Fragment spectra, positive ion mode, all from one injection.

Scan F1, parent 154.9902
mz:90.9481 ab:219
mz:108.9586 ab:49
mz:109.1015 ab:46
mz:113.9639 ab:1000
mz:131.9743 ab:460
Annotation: Reads as inorganic or metal-containing ion. Observed at 3.0 min.

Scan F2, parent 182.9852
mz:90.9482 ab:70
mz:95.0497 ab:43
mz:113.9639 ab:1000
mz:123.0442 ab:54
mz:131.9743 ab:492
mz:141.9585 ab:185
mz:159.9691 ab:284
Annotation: Reads as inorganic or metal-containing ion. Observed at 3.0 min.

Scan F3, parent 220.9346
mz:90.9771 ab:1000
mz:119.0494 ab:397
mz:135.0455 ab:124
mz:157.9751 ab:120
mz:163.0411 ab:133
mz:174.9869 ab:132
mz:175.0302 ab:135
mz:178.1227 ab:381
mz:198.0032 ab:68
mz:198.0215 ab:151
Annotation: Reads as inorganic or metal-containing ion. A better scan would help confirm this. Observed at 3.0 min.

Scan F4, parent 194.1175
mz:81.0705 ab:38 "C6H9+ loss of C5H7NO2"
mz:89.0602 ab:46
mz:93.0702 ab:29 "C7H9+ loss of C4H7NO2"
mz:107.0493 ab:34 "C7H7O+ loss of C4H9NO"
mz:113.9639 ab:181
mz:131.9743 ab:129
mz:135.0441 ab:469 "C8H7O2+ loss of C3H9N"
mz:136.0474 ab:47
mz:149.1326 ab:31
mz:194.1175 ab:1000 "C11H16NO2+ precursor"
Annotation: The ion is C11H16NO2+. A better scan would help confirm this. Observed at 3.3 min.

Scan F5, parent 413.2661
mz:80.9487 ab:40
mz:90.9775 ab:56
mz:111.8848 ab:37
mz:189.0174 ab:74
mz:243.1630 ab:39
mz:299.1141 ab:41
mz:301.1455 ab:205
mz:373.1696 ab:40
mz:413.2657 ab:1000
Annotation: Tentative composition C24H38NaO4+. Observed at 3.5 min.

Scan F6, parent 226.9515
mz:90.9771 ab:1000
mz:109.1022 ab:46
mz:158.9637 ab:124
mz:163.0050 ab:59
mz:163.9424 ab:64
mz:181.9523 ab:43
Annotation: Reads as inorganic or metal-containing ion. Observed at 3.6 min.

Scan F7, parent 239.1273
mz:89.0602 ab:227 "C4H9O2+ loss of C9H10O2"
mz:95.0867 ab:68 "C7H11+ loss of C6H8O4"
mz:105.0338 ab:1000 "C7H5O+ loss of C6H14O3"
mz:133.0872 ab:65 "C6H13O3+ loss of C7H6O"
mz:163.0752 ab:820 "C10H11O2+ loss of C3H8O2"
mz:164.0809 ab:131
mz:194.9467 ab:158
mz:195.1252 ab:209
mz:217.9620 ab:117
mz:239.1282 ab:100 "C13H19O4+ precursor"
Annotation: C13H19O4+; most likely C13H18O4 as [M+H]+. No structure assigned. A better scan would help confirm this. Observed at 3.7 min.
Ranked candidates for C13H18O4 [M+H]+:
  2-[2-(2-methoxyethoxy)ethoxy]-1-phenylethanone, COCCOCCOCC(=O)c1ccccc1, p=0.12
  1-(2-hydroxypropoxy)propan-2-yl benzoate, CC(O)COCC(C)OC(=O)c1ccccc1, p=0.08
  other, p=0.80

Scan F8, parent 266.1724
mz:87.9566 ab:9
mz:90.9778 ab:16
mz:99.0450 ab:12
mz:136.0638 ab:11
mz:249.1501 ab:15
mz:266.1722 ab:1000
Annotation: The ion is C13H25NNaO3+. Another ion of the same compound would help confirm this. Observed at 3.8 min.

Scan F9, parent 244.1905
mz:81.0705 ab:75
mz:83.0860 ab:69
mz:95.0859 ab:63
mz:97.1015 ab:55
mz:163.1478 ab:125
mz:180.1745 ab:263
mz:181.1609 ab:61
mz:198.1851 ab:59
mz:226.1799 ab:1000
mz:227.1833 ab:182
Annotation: The ion is C13H26NO3+. Another ion of the same compound would help confirm this. Observed at 3.8 min.

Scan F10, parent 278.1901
mz:84.0813 ab:79 "C5H10N+ loss of C15H14"
mz:91.0547 ab:272 "C7H7+ loss of C13H17N"
mz:105.0701 ab:244 "C8H9+ loss of C12H15N"
mz:117.0700 ab:205 "C9H9+ loss of C11H15N"
mz:149.0232 ab:269
mz:155.0854 ab:66 "C12H11+ loss of C8H13N"
mz:191.0855 ab:129 "C15H11+ loss of C5H13N"
mz:233.1323 ab:329
mz:234.1359 ab:71
mz:278.1899 ab:1000 "C20H24N+ precursor"
Annotation: The ion is C20H24N+. Class: Dibenzocycloheptenes. Observed at 3.9 min.

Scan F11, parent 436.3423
mz:149.0233 ab:1000 "C8H5O3+"
mz:150.0289 ab:133
mz:167.0365 ab:166
Annotation: C26H46NO4+; most likely C26H42O4 as [M+NH4]+. No structure assigned. Class: Benzene and substituted derivatives. Observed at 4.1 min.
Ranked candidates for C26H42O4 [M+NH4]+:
  Dinonyl phthalate, CCCCCCCCCOC(=O)c1ccccc1C(=O)OCCCCCCCCC, p=0.10
  dinonan-2-yl benzene-1,3-dicarboxylate, CCCCCCCC(C)OC(=O)c1cccc(C(=O)OC(C)CCCCCCC)c1, p=0.03
  Di(2,6-dimethyl-4-heptyl) phthalate, CC(C)CC(CC(C)C)OC(=O)c1ccccc1C(=O)OC(CC(C)C)CC(C)C, p=0.03
  other, p=0.84

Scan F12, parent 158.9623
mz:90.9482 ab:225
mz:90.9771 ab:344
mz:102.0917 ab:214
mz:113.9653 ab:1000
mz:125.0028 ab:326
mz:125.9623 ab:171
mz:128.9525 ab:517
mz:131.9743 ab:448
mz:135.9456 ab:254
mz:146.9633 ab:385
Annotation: Reads as inorganic or metal-containing ion. Observed at 4.2 min.

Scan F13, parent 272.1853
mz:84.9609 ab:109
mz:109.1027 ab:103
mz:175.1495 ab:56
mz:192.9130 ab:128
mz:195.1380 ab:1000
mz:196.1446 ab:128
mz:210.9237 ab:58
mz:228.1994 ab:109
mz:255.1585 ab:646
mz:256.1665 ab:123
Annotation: C14H26NO4+; most likely C14H22O4 as [M+NH4]+. No structure assigned. Observed at 4.2 min.

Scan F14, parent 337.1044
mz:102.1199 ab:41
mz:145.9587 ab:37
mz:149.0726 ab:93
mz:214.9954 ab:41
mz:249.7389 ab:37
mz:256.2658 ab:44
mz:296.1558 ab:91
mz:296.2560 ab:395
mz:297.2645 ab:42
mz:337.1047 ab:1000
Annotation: The ion is C18H18NaO5+. Another ion of the same compound would help confirm this. Observed at 4.4 min.

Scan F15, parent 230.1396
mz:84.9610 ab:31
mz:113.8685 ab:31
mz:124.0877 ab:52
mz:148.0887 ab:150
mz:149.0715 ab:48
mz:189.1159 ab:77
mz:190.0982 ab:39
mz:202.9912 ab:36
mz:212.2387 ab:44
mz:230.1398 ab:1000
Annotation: The ion is C12H16N5+. A better scan would help confirm this. Observed at 4.4 min.

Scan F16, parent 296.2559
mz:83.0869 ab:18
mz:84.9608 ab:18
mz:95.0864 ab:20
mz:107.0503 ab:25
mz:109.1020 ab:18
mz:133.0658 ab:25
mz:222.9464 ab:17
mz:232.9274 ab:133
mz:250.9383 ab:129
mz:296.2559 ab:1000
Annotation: The ion is C16H35NNaO2+. Another ion of the same compound would help confirm this. Observed at 4.5 min.

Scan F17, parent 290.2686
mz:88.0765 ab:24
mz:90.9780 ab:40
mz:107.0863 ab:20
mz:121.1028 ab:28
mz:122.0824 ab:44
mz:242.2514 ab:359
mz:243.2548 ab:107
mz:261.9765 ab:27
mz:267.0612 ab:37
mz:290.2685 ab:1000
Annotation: Tentative composition C16H36NO3+. Another ion of the same compound would help confirm this. Observed at 4.5 min.

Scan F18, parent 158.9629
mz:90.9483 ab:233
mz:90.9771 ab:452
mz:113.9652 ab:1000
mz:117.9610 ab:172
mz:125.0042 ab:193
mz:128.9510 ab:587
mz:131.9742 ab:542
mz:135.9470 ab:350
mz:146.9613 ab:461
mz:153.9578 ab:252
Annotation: Reads as inorganic or metal-containing ion. Observed at 4.6 min.

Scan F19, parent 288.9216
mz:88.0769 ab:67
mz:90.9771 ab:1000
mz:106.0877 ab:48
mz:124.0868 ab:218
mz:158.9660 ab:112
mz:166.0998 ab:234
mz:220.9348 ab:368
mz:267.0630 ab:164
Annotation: Reads as inorganic or metal-containing ion. Observed at 4.6 min.

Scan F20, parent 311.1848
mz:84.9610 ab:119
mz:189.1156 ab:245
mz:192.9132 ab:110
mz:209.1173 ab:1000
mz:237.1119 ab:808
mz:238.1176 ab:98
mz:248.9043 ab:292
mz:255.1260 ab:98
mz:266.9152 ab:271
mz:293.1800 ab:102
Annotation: Tentative composition C17H27O5+. Another ion of the same compound would help confirm this. Observed at 4.6 min.

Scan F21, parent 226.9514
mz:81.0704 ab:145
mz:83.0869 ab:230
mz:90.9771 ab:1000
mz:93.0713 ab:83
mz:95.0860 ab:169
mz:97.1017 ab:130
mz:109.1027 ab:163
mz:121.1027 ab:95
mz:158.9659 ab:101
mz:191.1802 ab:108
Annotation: Reads as salt cluster ion (C3H3O6Na4+). Observed at 4.9 min.

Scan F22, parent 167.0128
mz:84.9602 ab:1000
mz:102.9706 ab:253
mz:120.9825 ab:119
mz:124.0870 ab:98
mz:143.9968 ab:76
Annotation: Reads as inorganic or metal-containing ion. Observed at 4.9 min.

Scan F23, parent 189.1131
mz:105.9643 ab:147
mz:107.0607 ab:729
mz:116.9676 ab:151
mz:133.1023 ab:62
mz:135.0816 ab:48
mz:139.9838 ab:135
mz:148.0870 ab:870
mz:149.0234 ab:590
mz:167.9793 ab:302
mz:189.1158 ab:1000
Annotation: By mass alone: 107.0607 C6H7N2+. Observed at 5.0 min.

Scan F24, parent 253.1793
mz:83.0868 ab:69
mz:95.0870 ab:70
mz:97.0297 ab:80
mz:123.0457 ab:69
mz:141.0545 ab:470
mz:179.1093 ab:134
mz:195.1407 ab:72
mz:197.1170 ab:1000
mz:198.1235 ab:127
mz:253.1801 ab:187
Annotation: The ion is C15H25O3+. A better scan would help confirm this. Observed at 5.0 min.

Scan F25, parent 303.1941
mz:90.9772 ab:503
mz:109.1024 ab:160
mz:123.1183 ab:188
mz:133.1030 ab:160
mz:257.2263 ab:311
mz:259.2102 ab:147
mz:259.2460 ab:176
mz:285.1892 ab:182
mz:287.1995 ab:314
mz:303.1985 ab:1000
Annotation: Not annotated. Observed at 5.1 min.

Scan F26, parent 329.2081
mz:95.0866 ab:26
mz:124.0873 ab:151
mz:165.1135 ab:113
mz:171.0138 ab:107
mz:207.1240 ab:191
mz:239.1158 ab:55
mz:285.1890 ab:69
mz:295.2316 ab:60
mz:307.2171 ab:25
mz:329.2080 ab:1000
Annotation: By mass alone: 124.0873 C6H10N3+. Observed at 5.2 min.

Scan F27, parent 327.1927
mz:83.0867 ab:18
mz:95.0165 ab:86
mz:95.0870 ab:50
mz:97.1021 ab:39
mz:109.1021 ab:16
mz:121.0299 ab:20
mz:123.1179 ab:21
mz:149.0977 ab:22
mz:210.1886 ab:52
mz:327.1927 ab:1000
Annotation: The ion is C19H28NaO3+. Another ion of the same compound would help confirm this. Observed at 5.2 min.

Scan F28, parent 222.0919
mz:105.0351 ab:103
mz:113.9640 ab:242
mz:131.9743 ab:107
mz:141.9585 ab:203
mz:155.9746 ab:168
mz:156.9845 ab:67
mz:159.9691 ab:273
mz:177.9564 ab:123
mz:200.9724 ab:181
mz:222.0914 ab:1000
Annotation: Reads as iron adduct ion (FeC8H22O3+). Observed at 5.2 min.

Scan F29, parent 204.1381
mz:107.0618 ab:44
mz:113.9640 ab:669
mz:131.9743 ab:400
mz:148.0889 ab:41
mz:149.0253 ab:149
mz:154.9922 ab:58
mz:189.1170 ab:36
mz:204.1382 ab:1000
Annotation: Tentative composition C13H18NO+. This spectrum alone may not be enough to confirm it. Some main peaks are unassigned, so the spectrum may be mixed. Observed at 5.3 min.

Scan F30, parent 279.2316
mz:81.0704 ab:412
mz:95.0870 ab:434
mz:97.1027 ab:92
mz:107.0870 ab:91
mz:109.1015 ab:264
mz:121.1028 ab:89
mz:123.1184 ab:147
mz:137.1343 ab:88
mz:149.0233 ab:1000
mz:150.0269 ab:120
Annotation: The ion is C18H31O2+. A better scan would help confirm this. Observed at 5.3 min.

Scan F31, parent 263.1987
mz:81.0704 ab:897 "C6H9+ loss of C11H18O2"
mz:95.0860 ab:1000 "C7H11+ loss of C10H16O2"
mz:109.1015 ab:744 "C8H13+ loss of C9H14O2"
mz:121.1029 ab:394
mz:133.1026 ab:406 "C10H13+ loss of C7H14O2"
mz:135.1182 ab:368 "C10H15+ loss of C7H12O2"
mz:161.1336 ab:221 "C12H17+ loss of C5H10O2"
mz:203.1808 ab:273 "C15H23+ loss of C2H4O2"
mz:245.1931 ab:552
mz:245.2292 ab:467
Annotation: Tentative composition C17H27O2+. Observed at 5.3 min.

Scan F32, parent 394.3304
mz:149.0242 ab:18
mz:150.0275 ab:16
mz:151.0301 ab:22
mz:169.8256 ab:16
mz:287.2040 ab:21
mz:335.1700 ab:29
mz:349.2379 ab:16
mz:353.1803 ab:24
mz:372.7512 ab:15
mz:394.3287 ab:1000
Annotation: Tentative composition C22H45NNaO3+. Another ion of the same compound would help confirm this. Observed at 5.3 min.

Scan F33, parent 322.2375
mz:95.0869 ab:566 "C7H11+"
mz:97.1026 ab:383
mz:123.1182 ab:320 "C9H15+ loss of C10H17NO3"
mz:133.1028 ab:337
mz:203.1826 ab:409
mz:227.1811 ab:320 "C17H23+ loss of C2H9NO3"
mz:263.2411 ab:400
mz:287.2057 ab:372
mz:305.2121 ab:1000 "C19H29O3+ loss of NH3"
mz:322.2417 ab:252 "C19H32NO3+ precursor"
Annotation: Tentative composition C19H32NO3+. Another ion of the same compound would help confirm this. Observed at 5.3 min.

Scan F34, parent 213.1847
mz:83.0861 ab:823 "C6H11+ loss of C7H14O2"
mz:88.0771 ab:334
mz:95.0860 ab:513 "C7H11+ loss of C6H14O2"
mz:97.1016 ab:1000 "C7H13+ loss of C6H12O2"
mz:107.0858 ab:336 "C8H11+ loss of C5H14O2"
mz:111.1171 ab:516 "C8H15+ loss of C5H10O2"
mz:121.1028 ab:518
mz:149.9425 ab:524
mz:177.1638 ab:737 "C13H21+ loss of 2 H2O"
mz:195.1773 ab:630
Annotation: [M+H]+ of C13H24O2; a weak lead is delta-Tridecalactone, CCCCCCCCC1CCCC(=O)O1 or something close to it. Class: Lactones. Observed at 5.3 min.

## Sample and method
Source given for the study: drinking fountain
Mass spectrometer: Q Exactive
Preparation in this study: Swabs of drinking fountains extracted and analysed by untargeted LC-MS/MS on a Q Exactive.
Setting: public drinking fountain
Material: drinking fountain swab
Project: Wide MS Course Human Habitat Group 5
